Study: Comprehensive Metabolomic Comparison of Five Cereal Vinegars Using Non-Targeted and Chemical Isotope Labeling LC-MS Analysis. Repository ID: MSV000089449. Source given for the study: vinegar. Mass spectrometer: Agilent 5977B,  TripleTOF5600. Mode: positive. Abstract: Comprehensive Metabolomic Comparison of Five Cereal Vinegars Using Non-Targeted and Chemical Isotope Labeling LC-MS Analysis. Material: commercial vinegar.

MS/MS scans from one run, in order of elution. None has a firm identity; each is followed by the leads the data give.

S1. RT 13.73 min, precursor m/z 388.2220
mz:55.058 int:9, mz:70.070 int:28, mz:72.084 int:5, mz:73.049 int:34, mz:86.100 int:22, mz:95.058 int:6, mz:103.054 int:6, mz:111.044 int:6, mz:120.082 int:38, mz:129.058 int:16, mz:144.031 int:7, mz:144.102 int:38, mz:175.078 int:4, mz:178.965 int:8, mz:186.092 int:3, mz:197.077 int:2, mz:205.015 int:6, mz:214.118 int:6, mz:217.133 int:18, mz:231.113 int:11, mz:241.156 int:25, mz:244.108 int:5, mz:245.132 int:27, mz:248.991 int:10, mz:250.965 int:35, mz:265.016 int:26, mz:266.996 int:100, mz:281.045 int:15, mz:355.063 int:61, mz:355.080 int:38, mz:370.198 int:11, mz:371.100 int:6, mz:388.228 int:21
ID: Tentative composition C21H30N3O4+.

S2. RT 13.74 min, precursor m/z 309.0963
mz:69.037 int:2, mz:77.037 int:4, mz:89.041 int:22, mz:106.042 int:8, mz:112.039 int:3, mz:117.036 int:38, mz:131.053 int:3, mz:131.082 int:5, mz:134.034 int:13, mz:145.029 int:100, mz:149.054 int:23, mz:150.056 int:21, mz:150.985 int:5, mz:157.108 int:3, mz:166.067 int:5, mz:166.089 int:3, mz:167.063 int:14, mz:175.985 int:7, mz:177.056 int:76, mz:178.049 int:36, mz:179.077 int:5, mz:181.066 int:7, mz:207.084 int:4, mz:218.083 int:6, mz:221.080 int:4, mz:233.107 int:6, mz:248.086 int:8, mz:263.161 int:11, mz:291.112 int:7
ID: Ion C15H17O7+, likely [M+H]+ of C15H16O7; structure open. Likely class: Cinnamic acids and derivatives.
Annotated peaks: 221.080 C12H13O4+; 177.056 C10H9O3+; 145.029 C9H5O2+

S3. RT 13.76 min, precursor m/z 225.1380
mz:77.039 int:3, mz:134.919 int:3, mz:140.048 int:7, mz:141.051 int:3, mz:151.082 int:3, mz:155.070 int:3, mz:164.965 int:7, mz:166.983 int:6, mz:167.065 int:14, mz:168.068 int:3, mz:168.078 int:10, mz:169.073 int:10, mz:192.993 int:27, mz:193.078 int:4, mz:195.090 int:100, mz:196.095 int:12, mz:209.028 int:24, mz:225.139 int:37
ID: Tentative composition C15H17N2+. This ion alone may not settle the call. Much of the strong signal is not assigned to this ion.
